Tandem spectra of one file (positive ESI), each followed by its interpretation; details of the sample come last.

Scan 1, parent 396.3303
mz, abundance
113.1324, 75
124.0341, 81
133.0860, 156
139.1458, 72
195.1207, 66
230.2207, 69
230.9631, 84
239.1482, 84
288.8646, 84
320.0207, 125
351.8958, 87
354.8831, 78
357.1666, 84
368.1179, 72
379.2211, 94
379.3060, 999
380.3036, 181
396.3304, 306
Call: Neutral losses: NH3 to 379.3060. By mass alone: 113.1324 C8H17+. No confident formula. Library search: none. Observed at 415 s.

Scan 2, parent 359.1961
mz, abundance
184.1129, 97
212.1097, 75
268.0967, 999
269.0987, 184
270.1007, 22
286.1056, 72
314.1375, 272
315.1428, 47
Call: Ion formula C20H27N2O4+; adduct and structure open. Much of the strong signal is not assigned to this ion. Observed at 347 s.

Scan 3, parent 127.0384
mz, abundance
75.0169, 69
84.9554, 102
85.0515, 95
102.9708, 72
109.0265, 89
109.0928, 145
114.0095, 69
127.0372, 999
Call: Best ion formula, uncertain: C6H7O3+. This spectrum alone may not be enough to confirm it. Observed at 348 s.

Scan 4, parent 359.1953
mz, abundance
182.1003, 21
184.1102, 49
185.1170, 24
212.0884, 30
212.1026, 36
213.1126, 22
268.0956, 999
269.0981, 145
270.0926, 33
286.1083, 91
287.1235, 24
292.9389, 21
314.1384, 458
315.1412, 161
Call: Ion formula C20H27N2O4+; adduct and structure open. Much of the strong signal is not assigned to this ion. Observed at 347 s.

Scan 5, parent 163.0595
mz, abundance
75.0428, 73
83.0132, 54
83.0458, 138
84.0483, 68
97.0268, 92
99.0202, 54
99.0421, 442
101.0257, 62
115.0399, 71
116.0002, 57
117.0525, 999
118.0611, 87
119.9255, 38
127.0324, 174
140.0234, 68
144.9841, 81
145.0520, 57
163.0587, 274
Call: Ion formula C6H11O5+; adduct and structure open. This scan alone may not settle the call. Observed at 356 s.

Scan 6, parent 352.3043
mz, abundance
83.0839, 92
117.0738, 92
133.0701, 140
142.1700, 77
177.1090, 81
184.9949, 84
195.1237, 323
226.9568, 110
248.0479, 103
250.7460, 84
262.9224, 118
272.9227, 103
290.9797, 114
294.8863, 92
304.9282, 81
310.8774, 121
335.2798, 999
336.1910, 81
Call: Neutral losses: NH3 to 335.2798. By mass alone: 83.0839 C6H11+. No confident formula. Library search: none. Observed at 415 s.

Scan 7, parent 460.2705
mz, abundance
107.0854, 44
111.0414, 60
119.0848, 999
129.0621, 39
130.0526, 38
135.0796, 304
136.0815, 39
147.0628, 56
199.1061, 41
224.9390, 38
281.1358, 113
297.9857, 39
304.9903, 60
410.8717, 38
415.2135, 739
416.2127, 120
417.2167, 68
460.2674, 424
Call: Neutral losses: C2H7N to 415.2135. No confident formula. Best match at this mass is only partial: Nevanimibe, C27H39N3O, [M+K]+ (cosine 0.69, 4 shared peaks). Observed at 370 s.

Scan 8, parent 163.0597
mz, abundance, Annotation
85.0264, 99, 
87.0416, 92, 
97.0316, 131, 
99.0410, 360, 
100.0467, 102, 
114.0197, 95, 
115.0383, 169, C5H7O3+ (CH4O2 lost)
117.0540, 999, C5H9O3+ (CH2O2 lost)
119.0293, 53, 
122.0963, 67, 
127.0344, 395, 
129.0493, 208, 
143.9964, 64, 
145.0478, 282, C6H9O4+ (H2O lost)
145.9916, 74, 
161.0318, 53, 
163.0625, 325, 
Call: Ion formula C6H11O5+; adduct and structure open. This scan alone may not settle the call. Observed at 355 s.

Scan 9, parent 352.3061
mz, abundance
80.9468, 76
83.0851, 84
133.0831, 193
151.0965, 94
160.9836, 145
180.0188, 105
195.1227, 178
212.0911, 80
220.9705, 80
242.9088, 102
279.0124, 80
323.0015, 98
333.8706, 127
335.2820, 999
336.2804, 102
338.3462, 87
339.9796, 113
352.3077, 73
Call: Best ion formula, uncertain: C18H42NO5+. This spectrum alone may not be enough to confirm it. Observed at 413 s.

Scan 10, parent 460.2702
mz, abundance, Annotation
107.0854, 65, C8H11+
119.0847, 999, C9H11+
120.0491, 39, 
120.0857, 134, 
129.0554, 38, 
134.0690, 37, 
135.0806, 283, C9H11O+
147.0618, 97, 
157.0995, 39, 
202.9927, 48, 
203.0629, 36, 
281.1372, 234, C15H21O5+ (C11H17NO lost)
282.1396, 49, 
295.1209, 48, 
415.2117, 968, C24H31O6+ (C2H7N lost)
416.2177, 213, 
417.2231, 63, 
460.2679, 614, C26H38NO6+ (precursor)
Call: Best ion formula, uncertain: C26H38NO6+. Observed at 369 s.

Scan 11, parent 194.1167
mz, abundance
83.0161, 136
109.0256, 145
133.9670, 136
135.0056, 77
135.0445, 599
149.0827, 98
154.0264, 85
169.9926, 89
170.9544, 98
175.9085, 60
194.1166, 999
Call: Best ion formula, uncertain: C11H16NO2+. Observed at 405 s.

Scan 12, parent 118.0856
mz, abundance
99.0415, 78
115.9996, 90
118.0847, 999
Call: Best ion formula, uncertain: C5H12NO2+. This scan alone may not settle the call. Observed at 379 s.

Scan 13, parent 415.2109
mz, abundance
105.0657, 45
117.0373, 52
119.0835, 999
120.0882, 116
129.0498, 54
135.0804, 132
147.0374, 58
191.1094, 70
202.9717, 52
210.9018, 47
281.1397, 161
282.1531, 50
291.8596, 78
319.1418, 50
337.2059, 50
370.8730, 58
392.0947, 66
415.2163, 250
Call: Likely formula C24H30O6 ([M+H]+, ion C24H31O6+). Much of the strong signal is not assigned to this ion. Observed at 370 s.

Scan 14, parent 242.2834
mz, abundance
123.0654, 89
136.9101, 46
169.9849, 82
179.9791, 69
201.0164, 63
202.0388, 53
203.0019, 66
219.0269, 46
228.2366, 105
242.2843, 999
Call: Best ion formula, uncertain: C16H36N+. Observed at 410 s.

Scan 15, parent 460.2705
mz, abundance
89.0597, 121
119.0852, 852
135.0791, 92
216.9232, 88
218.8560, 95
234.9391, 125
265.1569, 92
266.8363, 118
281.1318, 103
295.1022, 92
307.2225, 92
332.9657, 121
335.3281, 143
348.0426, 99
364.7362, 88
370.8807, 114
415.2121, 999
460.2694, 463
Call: Neutral losses: C2H7N to 415.2121. By mass alone: 119.0852 C9H11+, 89.0597 C4H9O2+. No confident formula. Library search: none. Observed at 370 s.

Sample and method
Sample origin: Homo sapiens
MS platform: maXis
Extract: ethyl acetate and methanol
Clinical group: cystic fibrosis
Method: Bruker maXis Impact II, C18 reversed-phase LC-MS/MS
Material: sputum
Data set: Longitudinal CF Sputum Samples
